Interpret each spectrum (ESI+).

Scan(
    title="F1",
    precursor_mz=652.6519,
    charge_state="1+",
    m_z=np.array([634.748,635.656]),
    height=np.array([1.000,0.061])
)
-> Best ion formula, uncertain: C42H84NO3+. The selected precursor is its M+2 isotope peak. Eluted at 65.7 min.

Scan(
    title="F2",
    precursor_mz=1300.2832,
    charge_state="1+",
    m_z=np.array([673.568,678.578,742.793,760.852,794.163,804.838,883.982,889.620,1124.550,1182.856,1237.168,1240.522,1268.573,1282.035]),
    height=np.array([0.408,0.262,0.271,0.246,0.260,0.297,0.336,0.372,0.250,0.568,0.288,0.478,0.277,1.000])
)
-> Best ion formula, uncertain: C84H167N2O6+. Another ion of the same compound would help confirm this. Some main peaks are unassigned, so the spectrum may be mixed. Eluted at 65.7 min.

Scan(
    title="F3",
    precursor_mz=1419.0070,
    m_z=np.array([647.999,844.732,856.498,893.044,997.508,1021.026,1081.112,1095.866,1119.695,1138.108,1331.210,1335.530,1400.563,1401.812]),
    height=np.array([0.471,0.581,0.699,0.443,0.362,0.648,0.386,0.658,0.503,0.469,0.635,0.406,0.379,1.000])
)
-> Best ion formula, uncertain: C77H146NO17P2+. Eluted at 65.9 min.

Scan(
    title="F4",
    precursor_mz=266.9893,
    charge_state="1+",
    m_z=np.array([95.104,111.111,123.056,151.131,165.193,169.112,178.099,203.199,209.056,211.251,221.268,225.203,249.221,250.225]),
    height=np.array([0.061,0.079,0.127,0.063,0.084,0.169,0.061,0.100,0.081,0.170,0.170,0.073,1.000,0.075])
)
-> Reads as inorganic or metal-containing ion. This scan alone may not settle the call. Eluted at 66.0 min.

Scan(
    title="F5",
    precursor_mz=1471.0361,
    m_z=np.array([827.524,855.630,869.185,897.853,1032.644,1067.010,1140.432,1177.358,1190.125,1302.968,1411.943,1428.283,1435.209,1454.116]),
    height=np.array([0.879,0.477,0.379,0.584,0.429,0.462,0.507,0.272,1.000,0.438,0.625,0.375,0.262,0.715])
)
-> Best ion formula, uncertain: C81H150NO17P2+. Some main peaks are unassigned, so the spectrum may be mixed. Eluted at 66.2 min.

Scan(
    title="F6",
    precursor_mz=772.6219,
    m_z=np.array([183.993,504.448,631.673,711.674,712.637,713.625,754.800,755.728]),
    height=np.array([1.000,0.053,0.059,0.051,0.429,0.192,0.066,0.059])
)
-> A weak lead: PC O-36:2, C44H86NO7P, [M+H]+. This scan alone may not settle the call. Eluted at 66.2 min.

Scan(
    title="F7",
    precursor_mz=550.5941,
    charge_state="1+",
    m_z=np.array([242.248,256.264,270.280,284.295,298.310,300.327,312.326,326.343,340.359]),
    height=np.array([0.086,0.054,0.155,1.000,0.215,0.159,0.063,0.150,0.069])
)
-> Tentative formulas, best first: C37H76NO+ (100% of fragment height). If right, neutral C37H75NO, [M+H]+. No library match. Eluted at 66.3 min.

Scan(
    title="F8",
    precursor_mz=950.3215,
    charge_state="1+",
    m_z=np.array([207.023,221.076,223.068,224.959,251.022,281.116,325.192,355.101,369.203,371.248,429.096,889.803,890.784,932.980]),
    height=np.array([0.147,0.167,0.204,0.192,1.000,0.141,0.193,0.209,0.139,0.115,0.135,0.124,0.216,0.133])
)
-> Reads as siloxane background ion. This scan alone may not settle the call. Eluted at 66.3 min.

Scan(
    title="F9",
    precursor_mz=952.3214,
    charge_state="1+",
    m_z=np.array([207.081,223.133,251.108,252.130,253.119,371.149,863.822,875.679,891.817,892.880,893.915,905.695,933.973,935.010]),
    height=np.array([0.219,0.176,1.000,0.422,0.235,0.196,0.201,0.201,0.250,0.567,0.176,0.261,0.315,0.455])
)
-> Reads as siloxane background ion. This scan alone may not settle the call. Eluted at 66.3 min.

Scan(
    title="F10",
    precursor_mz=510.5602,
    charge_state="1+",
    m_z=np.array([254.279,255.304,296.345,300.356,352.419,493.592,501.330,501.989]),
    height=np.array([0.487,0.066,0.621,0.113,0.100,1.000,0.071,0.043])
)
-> Best ion formula, uncertain: C34H72NO+. This scan alone may not settle the call. Some main peaks are unassigned, so the spectrum may be mixed. Eluted at 66.4 min.

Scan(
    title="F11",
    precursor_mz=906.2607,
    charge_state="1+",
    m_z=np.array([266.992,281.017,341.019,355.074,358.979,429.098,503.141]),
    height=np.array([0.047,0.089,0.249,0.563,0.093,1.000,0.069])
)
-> Reads as siloxane background ion. This scan alone may not settle the call. Eluted at 66.4 min.

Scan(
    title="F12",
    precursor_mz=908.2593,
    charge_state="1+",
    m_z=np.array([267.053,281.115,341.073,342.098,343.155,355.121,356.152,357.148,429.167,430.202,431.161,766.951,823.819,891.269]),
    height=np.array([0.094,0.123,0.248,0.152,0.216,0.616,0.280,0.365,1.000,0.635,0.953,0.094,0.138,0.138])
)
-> Reads as siloxane background ion. This scan alone may not settle the call. Eluted at 66.4 min.

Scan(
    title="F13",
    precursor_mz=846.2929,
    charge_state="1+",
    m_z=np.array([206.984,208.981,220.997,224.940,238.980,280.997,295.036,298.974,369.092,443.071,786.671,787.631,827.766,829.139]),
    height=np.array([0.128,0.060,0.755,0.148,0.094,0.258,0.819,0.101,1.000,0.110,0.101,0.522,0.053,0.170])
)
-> Reads as siloxane background ion. This scan alone may not settle the call. Eluted at 66.5 min.

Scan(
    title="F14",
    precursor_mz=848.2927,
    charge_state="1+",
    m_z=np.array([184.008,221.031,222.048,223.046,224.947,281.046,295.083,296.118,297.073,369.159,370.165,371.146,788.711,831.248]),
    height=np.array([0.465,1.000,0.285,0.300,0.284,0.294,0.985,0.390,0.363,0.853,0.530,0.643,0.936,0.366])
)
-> Reads as siloxane background ion. This scan alone may not settle the call. Eluted at 66.5 min.

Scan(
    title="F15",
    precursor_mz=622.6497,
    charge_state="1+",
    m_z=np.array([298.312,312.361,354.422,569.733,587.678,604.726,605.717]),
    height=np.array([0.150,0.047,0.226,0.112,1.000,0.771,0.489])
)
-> Best ion formula, uncertain: C41H84NO2+. Some main peaks are unassigned, so the spectrum may be mixed. Eluted at 66.6 min.

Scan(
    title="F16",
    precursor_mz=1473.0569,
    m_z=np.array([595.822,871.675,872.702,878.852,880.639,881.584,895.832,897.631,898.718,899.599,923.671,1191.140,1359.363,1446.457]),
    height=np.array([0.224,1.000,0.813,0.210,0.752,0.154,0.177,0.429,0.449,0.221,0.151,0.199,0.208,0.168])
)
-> Best ion formula, uncertain: C81H152NO17P2+. This scan alone may not settle the call. Some main peaks are unassigned, so the spectrum may be mixed. Eluted at 66.9 min.

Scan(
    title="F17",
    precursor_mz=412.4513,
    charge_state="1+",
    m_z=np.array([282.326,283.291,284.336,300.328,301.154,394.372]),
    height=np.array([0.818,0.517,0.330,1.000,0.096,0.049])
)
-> The ion is C27H58NO+. This scan alone may not settle the call. Eluted at 66.9 min.

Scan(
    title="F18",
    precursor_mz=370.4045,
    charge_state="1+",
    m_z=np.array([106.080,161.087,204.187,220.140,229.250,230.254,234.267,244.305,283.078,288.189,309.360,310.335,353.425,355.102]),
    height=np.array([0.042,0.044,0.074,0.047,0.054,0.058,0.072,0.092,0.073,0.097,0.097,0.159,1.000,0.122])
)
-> Best ion formula, uncertain: C24H52NO+. This scan alone may not settle the call. Some main peaks are unassigned, so the spectrum may be mixed. Eluted at 67.2 min.

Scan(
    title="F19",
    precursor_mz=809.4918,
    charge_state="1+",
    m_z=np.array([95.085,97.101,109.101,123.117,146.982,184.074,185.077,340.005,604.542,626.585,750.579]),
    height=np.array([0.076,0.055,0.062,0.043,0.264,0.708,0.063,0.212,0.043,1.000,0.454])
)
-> Fragments with one fitting formula: 109.101 C8H13+, 97.101 C7H13+, 95.085 C7H11+. No confident formula. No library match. Eluted at 67.3 min.

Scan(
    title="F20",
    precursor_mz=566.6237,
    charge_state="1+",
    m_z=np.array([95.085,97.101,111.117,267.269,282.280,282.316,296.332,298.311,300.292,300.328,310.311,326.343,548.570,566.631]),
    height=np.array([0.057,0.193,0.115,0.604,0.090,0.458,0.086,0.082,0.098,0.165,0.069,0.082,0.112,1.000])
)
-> Fragments with one fitting formula: 111.117 C8H15+, 97.101 C7H13+, 95.085 C7H11+. Tentative formulas, best first: C38H80NO+ (74% of fragment height). If right, neutral C38H79NO, [M+H]+. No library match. Eluted at 67.3 min.

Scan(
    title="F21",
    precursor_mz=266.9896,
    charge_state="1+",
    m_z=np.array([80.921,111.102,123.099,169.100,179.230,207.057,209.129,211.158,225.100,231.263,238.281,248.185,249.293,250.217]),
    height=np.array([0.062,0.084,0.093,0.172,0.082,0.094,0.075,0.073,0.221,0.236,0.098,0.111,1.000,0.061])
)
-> Reads as inorganic or metal-containing ion. This scan alone may not settle the call. Eluted at 67.4 min.

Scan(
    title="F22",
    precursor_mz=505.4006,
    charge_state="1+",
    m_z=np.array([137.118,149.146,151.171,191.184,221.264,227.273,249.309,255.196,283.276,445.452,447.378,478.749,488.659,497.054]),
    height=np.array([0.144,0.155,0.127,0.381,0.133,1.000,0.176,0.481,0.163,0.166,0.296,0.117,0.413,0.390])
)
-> Best ion formula, uncertain: C30H53N2O4+. This scan alone may not settle the call. Some main peaks are unassigned, so the spectrum may be mixed. Eluted at 67.4 min.

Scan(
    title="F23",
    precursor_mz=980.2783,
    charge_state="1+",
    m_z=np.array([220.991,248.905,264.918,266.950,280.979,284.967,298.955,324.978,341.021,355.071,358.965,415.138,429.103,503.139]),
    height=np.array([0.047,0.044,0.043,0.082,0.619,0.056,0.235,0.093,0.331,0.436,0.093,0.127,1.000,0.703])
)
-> Reads as siloxane background ion. This scan alone may not settle the call. Eluted at 67.5 min.

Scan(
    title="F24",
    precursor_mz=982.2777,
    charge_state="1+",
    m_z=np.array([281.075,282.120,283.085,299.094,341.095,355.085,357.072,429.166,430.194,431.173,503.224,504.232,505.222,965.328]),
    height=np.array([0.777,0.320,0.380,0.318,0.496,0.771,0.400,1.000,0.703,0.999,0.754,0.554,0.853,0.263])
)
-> Reads as siloxane background ion. This scan alone may not settle the call. Eluted at 67.5 min.

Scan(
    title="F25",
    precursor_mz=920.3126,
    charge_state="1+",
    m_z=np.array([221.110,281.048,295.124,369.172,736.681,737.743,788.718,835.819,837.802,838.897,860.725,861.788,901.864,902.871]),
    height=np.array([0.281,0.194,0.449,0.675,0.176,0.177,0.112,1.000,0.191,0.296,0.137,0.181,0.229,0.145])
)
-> Reads as siloxane background ion. This scan alone may not settle the call. Eluted at 67.6 min.

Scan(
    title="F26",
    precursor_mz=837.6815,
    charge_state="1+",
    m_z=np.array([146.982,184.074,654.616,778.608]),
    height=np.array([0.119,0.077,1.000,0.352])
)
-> Precursor loses C3H9N to 778.608. Probably SM 42:1;O2, C47H95N2O6P, as [M+Na]+. Eluted at 67.6 min.

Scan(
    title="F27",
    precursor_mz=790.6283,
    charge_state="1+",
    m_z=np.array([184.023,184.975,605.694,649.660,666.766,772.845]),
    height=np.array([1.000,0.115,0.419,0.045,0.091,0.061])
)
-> Best ion formula, uncertain: C44H89NO8P+. This scan alone may not settle the call. Eluted at 67.7 min.

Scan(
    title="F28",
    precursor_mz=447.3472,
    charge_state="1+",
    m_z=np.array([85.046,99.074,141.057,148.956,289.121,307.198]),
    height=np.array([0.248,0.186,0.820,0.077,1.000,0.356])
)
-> Best ion formula, uncertain: C28H47O4+. This scan alone may not settle the call. Some main peaks are unassigned, so the spectrum may be mixed. Eluted at 67.9 min.

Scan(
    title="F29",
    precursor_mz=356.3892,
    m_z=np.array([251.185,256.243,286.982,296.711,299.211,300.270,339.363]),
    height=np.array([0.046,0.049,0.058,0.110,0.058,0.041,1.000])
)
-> Precursor loses NH3 to 339.363. Best ion formula, uncertain: C23H50NO+. Eluted at 67.9 min.

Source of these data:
Organism or sample type: Homo sapiens
Acquired on: LTQ Orbitrap Velos
Preparation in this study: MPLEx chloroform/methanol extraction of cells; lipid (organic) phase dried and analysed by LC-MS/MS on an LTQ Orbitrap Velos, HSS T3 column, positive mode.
Material: primary lung fibroblasts
Time: 36 h
Method: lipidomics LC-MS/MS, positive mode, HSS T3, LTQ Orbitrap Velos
Treatment: mock infection (no virus)
Project: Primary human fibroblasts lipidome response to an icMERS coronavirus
